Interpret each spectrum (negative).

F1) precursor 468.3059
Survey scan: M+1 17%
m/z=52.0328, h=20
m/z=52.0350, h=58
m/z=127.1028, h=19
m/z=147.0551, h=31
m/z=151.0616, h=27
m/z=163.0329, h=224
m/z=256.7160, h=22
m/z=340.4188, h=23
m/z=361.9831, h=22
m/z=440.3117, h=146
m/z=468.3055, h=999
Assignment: Losses from the precursor: CO to 440.3117. Retention time: 5.6 min. Collision energy 21.5.

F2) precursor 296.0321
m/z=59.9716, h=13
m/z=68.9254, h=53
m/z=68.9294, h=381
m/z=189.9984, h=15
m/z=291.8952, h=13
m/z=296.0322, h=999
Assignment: Likely inorganic or metal-containing ion. Estimated probability 0.65. Retention time: 7.9 min. Collision energy 21.5.

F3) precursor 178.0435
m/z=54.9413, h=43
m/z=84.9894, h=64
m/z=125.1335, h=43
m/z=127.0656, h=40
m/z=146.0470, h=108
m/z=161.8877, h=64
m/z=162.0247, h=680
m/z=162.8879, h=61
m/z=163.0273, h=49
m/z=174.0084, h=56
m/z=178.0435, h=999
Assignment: No confident match or formula. Retention time: 11.7 min. Collision energy 21.5.

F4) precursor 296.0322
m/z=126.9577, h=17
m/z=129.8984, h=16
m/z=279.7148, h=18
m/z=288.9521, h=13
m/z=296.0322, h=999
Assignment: Likely inorganic or metal-containing ion. Estimated probability 0.65. Retention time: 8.3 min. Collision energy 21.5.

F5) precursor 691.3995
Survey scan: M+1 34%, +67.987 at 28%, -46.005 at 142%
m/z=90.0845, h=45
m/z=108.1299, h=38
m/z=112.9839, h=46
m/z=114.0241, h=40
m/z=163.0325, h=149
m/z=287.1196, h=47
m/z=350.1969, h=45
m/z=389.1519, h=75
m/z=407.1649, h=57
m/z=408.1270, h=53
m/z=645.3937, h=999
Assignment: Losses from the precursor: CH2O2 to 645.3937. Candidate ion formulas, none certain: C37H61N2O6P2-, score 0.09. Retention time: 8.2 min. Collision energy 21.5.

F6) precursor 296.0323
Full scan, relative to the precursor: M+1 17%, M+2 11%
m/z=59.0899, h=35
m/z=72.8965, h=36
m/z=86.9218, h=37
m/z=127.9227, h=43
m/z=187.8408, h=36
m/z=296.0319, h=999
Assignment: Likely inorganic or metal-containing ion. Estimated probability 0.65. Retention time: 13.9 min. Collision energy 21.5.

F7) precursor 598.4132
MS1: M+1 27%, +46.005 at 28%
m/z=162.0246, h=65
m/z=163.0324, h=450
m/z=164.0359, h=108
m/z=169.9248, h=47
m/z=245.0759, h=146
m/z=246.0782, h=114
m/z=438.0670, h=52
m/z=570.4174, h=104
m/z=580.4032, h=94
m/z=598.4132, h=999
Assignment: Losses from the precursor: H2O to 580.4032, CO to 570.4174. Retention time: 13.8 min. Collision energy 21.5.

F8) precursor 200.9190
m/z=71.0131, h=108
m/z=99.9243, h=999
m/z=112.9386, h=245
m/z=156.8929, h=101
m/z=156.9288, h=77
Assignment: Likely inorganic or metal-containing ion. Estimated probability 0.80. The spectrum may be mixed. Retention time: 6.0 min. Collision energy 21.5.

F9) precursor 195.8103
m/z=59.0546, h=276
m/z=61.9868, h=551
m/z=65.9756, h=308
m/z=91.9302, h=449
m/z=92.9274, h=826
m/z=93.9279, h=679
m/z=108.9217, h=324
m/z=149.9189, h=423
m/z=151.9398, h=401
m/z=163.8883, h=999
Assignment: Likely inorganic or metal-containing ion. Estimated probability 0.80. Retention time: 9.3 min. Collision energy 21.5.

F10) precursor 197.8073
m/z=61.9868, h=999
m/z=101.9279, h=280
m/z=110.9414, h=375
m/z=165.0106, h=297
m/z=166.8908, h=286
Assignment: Likely inorganic or metal-containing ion. Estimated probability 0.65. Retention time: 9.3 min. Collision energy 21.5.

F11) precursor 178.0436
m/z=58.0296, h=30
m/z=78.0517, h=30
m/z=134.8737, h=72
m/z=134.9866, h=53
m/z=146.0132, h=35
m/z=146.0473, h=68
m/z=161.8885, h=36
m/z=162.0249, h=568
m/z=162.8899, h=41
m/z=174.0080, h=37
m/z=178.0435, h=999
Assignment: No annotation. Retention time: 10.4 min. Collision energy 21.5.

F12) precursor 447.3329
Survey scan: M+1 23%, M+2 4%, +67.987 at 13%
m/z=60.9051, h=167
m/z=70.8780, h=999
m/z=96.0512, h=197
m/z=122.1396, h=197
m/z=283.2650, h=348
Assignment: Best ion formula, uncertain: C24H47O7-. Much of the strong signal is not assigned to this ion. Retention time: 7.1 min. Collision energy 21.5.

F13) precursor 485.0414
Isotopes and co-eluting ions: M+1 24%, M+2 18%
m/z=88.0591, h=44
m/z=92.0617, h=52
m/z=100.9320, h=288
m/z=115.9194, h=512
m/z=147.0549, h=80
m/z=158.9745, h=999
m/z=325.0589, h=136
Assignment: Likely inorganic or metal-containing ion. Estimated probability 0.80. Retention time: 10.0 min. Collision energy 21.5.

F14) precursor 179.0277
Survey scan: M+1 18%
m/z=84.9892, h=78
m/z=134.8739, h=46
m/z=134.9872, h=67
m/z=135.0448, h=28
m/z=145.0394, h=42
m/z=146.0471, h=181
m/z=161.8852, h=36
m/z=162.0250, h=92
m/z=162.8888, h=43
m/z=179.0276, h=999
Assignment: Losses from the precursor: H2S to 145.0394. Retention time: 10.5 min. Collision energy 21.5.

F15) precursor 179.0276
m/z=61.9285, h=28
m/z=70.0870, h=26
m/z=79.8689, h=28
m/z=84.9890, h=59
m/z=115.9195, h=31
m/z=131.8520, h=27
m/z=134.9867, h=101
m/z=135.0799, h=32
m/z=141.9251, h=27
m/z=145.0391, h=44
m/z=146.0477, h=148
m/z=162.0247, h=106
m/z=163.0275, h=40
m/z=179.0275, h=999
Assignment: Losses from the precursor: H2S to 145.0391. Retention time: 12.9 min. Collision energy 21.5.

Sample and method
Organism or sample type: Solanum lycopersicum
Acquired on: Thermo Q Exactive Plus Orbitrap
Study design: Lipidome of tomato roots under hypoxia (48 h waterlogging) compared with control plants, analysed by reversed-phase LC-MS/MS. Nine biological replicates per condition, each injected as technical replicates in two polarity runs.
Method: C30 reversed phase, negative mode
Material: roots
Treatment: control (no waterlogging)
Strain: Moneymaker
Extract: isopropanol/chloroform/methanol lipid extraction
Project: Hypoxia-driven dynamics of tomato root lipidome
